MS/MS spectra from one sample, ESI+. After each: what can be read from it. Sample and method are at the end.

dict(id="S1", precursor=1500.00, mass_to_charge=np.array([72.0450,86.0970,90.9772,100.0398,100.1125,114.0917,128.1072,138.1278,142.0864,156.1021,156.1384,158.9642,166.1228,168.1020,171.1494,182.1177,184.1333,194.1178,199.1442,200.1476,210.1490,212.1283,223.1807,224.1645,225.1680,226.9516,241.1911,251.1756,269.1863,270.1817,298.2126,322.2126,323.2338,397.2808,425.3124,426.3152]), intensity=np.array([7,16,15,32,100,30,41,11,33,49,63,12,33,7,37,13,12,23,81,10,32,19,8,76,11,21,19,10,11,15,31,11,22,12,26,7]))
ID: Low-mass fragments fit 171.1494 C9H19N2O+, 166.1228 C10H16NO+, 156.1384 C9H18NO+, 156.1021 C8H14NO2+, 142.0864 C7H12NO2+, 138.1278 C9H16N+, 128.1072 C7H14NO+, 114.0917 C6H12NO+, 100.1125 C6H14N+, 100.0398 C4H6NO2+, 86.0970 C5H12N+, 72.0450 C3H6NO+. Possible markers: 86.0970 (leucine or isoleucine immonium). tR 10.6 min.

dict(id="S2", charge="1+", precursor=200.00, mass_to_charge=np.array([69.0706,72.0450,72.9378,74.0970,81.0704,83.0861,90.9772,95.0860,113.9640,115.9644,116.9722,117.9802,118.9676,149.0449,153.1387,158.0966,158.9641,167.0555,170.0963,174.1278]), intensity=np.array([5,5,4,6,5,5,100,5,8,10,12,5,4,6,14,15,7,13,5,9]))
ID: Not annotated. tR 10.6 min.

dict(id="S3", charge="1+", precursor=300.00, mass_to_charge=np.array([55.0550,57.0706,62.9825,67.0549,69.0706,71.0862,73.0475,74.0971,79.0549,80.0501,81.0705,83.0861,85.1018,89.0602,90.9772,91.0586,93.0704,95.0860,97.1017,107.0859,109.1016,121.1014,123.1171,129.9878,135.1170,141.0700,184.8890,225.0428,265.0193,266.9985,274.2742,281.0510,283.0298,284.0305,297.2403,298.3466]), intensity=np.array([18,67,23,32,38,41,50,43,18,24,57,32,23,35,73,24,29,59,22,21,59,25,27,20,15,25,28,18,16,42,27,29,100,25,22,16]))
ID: Low-mass fragments fit 97.1017 C7H13+, 95.0860 C7H11+, 93.0704 C7H9+, 89.0602 C4H9O2+, 85.1018 C6H13+, 83.0861 C6H11+, 81.0705 C6H9+, 80.0501 C5H6N+, 79.0549 C6H7+, 74.0971 C4H12N+, 71.0862 C5H11+. Possible markers: 89.0602 (polyethylene glycol unit). tR 10.6 min.

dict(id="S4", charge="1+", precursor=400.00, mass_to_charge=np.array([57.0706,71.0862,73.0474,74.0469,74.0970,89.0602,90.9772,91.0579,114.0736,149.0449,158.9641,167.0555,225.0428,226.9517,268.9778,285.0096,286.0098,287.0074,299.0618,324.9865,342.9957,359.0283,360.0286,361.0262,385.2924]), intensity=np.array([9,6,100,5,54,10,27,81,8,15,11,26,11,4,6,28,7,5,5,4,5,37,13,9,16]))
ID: Likely siloxane background ion. (p = 0.95). tR 10.6 min.

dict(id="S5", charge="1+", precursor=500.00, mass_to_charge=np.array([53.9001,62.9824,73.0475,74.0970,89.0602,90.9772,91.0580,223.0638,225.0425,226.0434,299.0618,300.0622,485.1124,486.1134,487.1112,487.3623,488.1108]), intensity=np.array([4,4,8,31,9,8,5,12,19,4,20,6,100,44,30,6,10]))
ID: Low-mass fragments fit 89.0602 C4H9O2+, 74.0970 C4H12N+. tR 10.6 min.

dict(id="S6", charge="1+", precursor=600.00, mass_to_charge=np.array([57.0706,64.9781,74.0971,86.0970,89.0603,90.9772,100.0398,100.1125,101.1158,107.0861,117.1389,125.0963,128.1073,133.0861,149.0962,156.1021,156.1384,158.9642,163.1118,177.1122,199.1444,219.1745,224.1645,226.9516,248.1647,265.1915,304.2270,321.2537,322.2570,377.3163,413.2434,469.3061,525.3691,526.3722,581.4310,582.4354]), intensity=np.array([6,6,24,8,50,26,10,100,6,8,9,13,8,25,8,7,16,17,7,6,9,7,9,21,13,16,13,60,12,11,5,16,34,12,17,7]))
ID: Low-mass fragments fit 163.1118 C11H15O+, 156.1384 C9H18NO+, 156.1021 C8H14NO2+, 149.0962 C10H13O+, 133.0861 C6H13O3+, 128.1073 C7H14NO+, 125.0963 C8H13O+, 117.1389 C6H17N2+, 107.0861 C8H11+, 100.1125 C6H14N+, 100.0398 C4H6NO2+, 89.0603 C4H9O2+, 86.0970 C5H12N+, 74.0971 C4H12N+. Possible markers: 133.0861 (polyethylene glycol unit), 89.0603 (polyethylene glycol unit). tR 10.6 min.

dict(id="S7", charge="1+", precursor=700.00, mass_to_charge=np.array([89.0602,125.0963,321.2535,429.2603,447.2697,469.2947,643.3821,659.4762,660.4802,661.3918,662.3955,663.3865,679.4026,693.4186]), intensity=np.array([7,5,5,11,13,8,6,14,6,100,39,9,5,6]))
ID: Low-mass fragments fit 125.0963 C8H13O+, 89.0602 C4H9O2+. tR 10.6 min.

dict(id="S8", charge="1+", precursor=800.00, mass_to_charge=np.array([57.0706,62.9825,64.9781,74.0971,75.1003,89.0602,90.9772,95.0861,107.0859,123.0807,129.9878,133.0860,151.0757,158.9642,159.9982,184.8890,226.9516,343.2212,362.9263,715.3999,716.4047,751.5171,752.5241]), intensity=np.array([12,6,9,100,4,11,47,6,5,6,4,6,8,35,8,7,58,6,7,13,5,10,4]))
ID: Low-mass fragments fit 151.0757 C9H11O2+, 133.0860 C6H13O3+, 123.0807 C8H11O+, 95.0861 C7H11+, 89.0602 C4H9O2+, 74.0971 C4H12N+. tR 10.6 min.

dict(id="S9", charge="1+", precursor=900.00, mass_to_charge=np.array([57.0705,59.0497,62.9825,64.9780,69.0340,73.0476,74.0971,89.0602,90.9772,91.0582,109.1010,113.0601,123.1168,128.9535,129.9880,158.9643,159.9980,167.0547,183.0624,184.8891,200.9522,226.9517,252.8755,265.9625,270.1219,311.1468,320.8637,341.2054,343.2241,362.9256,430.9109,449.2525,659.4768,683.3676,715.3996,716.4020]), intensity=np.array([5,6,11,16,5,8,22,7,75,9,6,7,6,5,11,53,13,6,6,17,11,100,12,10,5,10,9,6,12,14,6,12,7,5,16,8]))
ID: Low-mass fragments fit 123.1168 C9H15+, 113.0601 C6H9O2+, 109.1010 C8H13+, 89.0602 C4H9O2+, 69.0340 C4H5O+, 59.0497 C3H7O+, 57.0705 C4H9+. tR 10.6 min.

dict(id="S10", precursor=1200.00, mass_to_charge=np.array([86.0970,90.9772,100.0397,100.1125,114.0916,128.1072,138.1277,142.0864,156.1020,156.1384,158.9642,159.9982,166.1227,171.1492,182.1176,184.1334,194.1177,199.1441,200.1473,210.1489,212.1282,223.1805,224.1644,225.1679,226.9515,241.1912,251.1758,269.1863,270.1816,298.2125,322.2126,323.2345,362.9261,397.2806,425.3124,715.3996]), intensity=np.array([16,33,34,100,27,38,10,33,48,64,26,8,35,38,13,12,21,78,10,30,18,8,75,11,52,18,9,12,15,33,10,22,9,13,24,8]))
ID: Low-mass fragments fit 171.1492 C9H19N2O+, 166.1227 C10H16NO+, 156.1384 C9H18NO+, 156.1020 C8H14NO2+, 142.0864 C7H12NO2+, 138.1277 C9H16N+, 128.1072 C7H14NO+, 114.0916 C6H12NO+, 100.1125 C6H14N+, 100.0397 C4H6NO2+, 86.0970 C5H12N+. Possible markers: 86.0970 (leucine or isoleucine immonium). tR 10.6 min.

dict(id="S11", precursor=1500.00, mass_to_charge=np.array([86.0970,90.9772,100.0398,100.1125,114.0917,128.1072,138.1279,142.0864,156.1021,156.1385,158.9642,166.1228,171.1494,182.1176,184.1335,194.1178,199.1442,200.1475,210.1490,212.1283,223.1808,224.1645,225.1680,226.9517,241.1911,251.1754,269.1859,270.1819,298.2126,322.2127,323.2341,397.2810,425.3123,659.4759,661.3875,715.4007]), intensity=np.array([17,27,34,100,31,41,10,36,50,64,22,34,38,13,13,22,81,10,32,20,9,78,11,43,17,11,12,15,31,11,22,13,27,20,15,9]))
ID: Low-mass fragments fit 171.1494 C9H19N2O+, 166.1228 C10H16NO+, 156.1385 C9H18NO+, 156.1021 C8H14NO2+, 142.0864 C7H12NO2+, 138.1279 C9H16N+, 128.1072 C7H14NO+, 114.0917 C6H12NO+, 100.1125 C6H14N+, 100.0398 C4H6NO2+, 86.0970 C5H12N+. Possible markers: 86.0970 (leucine or isoleucine immonium). tR 10.6 min.

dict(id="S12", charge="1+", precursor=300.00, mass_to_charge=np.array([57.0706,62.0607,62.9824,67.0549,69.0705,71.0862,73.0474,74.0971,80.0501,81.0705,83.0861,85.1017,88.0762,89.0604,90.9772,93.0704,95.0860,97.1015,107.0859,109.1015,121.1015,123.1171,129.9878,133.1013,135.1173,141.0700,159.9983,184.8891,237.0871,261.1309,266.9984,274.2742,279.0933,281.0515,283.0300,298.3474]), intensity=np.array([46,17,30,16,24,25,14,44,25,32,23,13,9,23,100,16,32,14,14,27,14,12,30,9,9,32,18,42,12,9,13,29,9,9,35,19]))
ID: Low-mass fragments fit 97.1015 C7H13+, 95.0860 C7H11+, 93.0704 C7H9+, 89.0604 C4H9O2+, 88.0762 C4H10NO+, 85.1017 C6H13+, 83.0861 C6H11+, 81.0705 C6H9+, 80.0501 C5H6N+, 74.0971 C4H12N+, 71.0862 C5H11+, 69.0705 C5H9+, 67.0549 C5H7+. Possible markers: 89.0604 (polyethylene glycol unit). tR 10.6 min.

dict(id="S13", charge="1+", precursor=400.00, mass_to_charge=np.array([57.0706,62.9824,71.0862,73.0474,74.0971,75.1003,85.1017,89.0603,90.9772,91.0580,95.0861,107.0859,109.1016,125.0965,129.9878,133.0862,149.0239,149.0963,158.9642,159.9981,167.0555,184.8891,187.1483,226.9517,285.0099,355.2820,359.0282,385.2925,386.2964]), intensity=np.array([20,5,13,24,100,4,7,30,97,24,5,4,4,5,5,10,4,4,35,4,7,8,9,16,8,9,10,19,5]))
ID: Likely siloxane background ion. This scan alone may not settle the call. (p = 0.93). tR 10.6 min.

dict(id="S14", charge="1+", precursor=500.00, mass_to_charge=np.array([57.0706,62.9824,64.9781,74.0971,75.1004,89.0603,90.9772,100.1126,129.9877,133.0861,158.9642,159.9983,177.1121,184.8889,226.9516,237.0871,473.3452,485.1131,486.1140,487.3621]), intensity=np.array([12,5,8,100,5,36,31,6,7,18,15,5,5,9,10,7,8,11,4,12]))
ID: Low-mass fragments fit 133.0861 C6H13O3+, 100.1126 C6H14N+, 89.0603 C4H9O2+, 74.0971 C4H12N+. Possible markers: 133.0861 (polyethylene glycol unit), 89.0603 (polyethylene glycol unit). tR 10.6 min.

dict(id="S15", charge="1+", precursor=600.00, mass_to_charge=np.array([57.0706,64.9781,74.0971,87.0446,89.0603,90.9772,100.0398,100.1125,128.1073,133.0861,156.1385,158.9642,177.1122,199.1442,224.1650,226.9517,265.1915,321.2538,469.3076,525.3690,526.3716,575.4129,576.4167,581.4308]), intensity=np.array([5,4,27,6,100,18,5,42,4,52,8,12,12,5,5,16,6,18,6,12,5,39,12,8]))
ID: Low-mass fragments fit 156.1385 C9H18NO+, 133.0861 C6H13O3+, 100.1125 C6H14N+, 89.0603 C4H9O2+, 87.0446 C4H7O2+, 74.0971 C4H12N+. Possible markers: 133.0861 (polyethylene glycol unit), 89.0603 (polyethylene glycol unit). tR 10.6 min.

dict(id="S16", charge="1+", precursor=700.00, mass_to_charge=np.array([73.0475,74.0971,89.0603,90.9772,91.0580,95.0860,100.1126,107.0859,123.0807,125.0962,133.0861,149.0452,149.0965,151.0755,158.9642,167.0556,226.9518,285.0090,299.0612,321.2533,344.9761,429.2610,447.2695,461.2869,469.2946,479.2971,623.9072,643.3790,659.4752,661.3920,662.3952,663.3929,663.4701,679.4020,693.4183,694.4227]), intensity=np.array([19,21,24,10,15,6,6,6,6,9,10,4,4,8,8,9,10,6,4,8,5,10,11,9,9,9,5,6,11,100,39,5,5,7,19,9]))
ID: Low-mass fragments fit 133.0861 C6H13O3+, 125.0962 C8H13O+, 123.0807 C8H11O+, 107.0859 C8H11+, 100.1126 C6H14N+, 95.0860 C7H11+, 89.0603 C4H9O2+, 74.0971 C4H12N+. Possible markers: 89.0603 (polyethylene glycol unit). tR 10.6 min.

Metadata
MS platform: Q Exactive HF
Preparation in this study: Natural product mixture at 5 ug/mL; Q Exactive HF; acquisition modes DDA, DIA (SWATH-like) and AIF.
Run details: run type: standard; dose: 5 ug/mL; method: data-independent acquisition (DIA/SWATH), Q Exactive HF; material: mixture of natural product standards
Title: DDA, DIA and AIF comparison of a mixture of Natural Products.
